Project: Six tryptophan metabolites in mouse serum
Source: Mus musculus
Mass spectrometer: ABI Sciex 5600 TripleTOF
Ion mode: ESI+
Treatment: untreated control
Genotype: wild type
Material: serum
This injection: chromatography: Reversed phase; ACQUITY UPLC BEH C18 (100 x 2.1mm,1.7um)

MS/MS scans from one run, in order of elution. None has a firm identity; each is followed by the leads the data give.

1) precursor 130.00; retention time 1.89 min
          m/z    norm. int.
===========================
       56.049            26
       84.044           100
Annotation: Likely inorganic or metal-containing ion. A better scan would help confirm this.

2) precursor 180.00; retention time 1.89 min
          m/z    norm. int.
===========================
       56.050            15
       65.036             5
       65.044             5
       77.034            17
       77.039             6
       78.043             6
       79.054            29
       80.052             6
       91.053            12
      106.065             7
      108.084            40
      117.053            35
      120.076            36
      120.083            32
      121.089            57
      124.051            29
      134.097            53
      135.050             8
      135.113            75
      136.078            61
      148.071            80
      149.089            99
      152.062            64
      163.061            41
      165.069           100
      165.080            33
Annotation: Likely inorganic or metal-containing ion. A better scan would help confirm this.

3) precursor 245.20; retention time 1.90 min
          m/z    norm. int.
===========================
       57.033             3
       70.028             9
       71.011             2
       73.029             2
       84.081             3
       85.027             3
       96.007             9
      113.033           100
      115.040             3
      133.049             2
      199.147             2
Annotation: Likely inorganic or metal-containing ion. A better scan would help confirm this.

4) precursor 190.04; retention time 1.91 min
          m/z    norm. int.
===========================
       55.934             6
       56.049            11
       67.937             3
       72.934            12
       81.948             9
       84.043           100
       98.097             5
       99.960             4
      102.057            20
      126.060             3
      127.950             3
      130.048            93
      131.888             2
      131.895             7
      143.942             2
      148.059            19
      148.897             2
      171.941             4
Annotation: Likely inorganic or metal-containing ion. A better scan would help confirm this.

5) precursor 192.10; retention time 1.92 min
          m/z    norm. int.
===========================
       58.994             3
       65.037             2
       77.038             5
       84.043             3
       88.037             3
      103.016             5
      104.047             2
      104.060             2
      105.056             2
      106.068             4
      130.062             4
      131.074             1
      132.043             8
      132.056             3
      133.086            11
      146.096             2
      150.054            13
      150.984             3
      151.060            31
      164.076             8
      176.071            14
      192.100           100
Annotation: Likely inorganic or metal-containing ion. A better scan would help confirm this.

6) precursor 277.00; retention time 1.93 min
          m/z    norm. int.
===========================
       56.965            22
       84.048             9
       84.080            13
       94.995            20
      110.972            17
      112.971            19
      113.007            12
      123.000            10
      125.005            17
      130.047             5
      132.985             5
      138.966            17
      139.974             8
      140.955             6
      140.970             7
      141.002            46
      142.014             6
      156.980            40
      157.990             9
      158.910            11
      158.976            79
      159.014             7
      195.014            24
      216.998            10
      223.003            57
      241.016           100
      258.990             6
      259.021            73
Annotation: Likely inorganic or metal-containing ion. A better scan would help confirm this.

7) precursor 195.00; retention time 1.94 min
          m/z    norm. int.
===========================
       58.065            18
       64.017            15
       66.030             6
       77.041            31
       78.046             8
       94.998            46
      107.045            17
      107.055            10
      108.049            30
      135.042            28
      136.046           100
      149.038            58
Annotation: Likely inorganic or metal-containing ion. A better scan would help confirm this.

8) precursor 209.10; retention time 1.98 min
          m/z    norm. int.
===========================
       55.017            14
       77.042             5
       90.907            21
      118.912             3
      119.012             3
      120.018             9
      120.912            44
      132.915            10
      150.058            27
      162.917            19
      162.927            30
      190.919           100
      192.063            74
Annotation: Likely inorganic or metal-containing ion.

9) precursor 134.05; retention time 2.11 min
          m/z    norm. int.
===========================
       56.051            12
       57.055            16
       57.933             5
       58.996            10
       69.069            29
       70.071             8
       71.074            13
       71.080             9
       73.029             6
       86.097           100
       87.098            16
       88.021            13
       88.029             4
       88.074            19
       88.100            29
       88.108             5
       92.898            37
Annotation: Likely inorganic or metal-containing ion. A better scan would help confirm this.

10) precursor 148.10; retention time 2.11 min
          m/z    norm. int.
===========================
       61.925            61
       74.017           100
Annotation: Likely inorganic or metal-containing ion. A better scan would help confirm this.

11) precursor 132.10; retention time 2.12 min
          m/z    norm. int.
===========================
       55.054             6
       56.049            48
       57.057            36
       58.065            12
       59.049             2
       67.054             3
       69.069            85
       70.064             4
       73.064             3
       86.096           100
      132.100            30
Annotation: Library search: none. No confident formula. By mass alone: 69.069 C5H9+, 58.065 C3H8N+, 56.049 C3H6N+, 55.054 C4H7+.

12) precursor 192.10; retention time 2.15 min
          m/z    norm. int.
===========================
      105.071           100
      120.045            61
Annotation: Likely inorganic or metal-containing ion. A better scan would help confirm this.

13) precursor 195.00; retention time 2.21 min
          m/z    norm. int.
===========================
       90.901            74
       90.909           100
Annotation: Likely inorganic or metal-containing ion. A better scan would help confirm this.

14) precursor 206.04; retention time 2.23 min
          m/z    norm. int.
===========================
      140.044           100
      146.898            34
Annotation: Likely inorganic or metal-containing ion. A better scan would help confirm this.

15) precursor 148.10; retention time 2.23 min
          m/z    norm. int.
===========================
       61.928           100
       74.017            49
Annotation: Likely inorganic or metal-containing ion. A better scan would help confirm this.

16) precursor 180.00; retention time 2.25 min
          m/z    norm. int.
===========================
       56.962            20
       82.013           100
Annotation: Likely inorganic or metal-containing ion. A better scan would help confirm this.

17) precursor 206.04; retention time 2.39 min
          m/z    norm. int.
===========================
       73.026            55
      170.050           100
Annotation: Likely inorganic or metal-containing ion. A better scan would help confirm this.

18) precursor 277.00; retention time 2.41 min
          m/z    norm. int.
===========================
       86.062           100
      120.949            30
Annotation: Likely inorganic or metal-containing ion. A better scan would help confirm this.

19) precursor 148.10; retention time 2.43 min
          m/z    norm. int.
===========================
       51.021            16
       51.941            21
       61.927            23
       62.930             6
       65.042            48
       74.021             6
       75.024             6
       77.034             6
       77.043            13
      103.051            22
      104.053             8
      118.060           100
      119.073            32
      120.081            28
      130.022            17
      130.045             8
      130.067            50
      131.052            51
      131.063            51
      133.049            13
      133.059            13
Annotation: Likely inorganic or metal-containing ion. A better scan would help confirm this.
